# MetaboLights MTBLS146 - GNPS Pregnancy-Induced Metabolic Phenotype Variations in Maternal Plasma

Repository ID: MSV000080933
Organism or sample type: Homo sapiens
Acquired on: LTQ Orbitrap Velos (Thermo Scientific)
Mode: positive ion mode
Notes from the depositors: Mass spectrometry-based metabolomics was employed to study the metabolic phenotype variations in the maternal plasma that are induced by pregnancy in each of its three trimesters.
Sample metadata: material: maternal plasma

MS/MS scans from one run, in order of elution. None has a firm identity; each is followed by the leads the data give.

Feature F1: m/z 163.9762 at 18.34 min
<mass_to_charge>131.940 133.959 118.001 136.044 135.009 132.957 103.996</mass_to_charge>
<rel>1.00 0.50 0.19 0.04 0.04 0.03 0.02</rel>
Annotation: Likely inorganic or metal-containing ion. A better scan would help confirm this. (p = 0.69)

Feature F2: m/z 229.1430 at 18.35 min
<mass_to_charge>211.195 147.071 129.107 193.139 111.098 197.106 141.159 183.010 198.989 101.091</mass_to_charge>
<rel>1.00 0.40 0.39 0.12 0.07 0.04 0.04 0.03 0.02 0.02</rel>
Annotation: Best ion formula, uncertain: C12H21O4+. A better scan would help confirm this. Some main peaks are unassigned, so the spectrum may be mixed.

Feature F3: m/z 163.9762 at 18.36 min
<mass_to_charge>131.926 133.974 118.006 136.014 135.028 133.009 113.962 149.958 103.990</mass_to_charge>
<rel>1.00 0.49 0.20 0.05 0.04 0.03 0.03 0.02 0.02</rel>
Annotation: Likely inorganic or metal-containing ion. A better scan would help confirm this. (p = 0.54)

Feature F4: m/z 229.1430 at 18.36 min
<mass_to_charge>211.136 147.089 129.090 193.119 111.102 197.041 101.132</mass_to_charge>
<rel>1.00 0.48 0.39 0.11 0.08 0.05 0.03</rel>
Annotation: Best ion formula, uncertain: C12H21O4+.

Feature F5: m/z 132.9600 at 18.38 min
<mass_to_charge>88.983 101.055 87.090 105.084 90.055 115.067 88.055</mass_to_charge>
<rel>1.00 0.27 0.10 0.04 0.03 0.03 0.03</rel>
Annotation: Likely inorganic or metal-containing ion. A better scan would help confirm this. (p = 0.78)

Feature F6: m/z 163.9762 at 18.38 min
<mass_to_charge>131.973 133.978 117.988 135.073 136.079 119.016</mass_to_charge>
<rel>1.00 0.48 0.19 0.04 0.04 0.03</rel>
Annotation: Likely inorganic or metal-containing ion. A better scan would help confirm this. (p = 0.75)

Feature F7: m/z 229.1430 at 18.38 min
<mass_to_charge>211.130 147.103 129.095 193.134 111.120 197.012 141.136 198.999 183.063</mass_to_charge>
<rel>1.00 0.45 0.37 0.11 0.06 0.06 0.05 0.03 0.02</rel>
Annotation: The ion is C12H21O4+. A better scan would help confirm this.

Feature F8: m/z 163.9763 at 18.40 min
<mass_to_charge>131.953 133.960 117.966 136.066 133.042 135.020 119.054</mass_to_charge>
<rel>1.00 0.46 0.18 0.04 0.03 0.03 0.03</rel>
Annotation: Likely inorganic or metal-containing ion. A better scan would help confirm this. (p = 0.77)
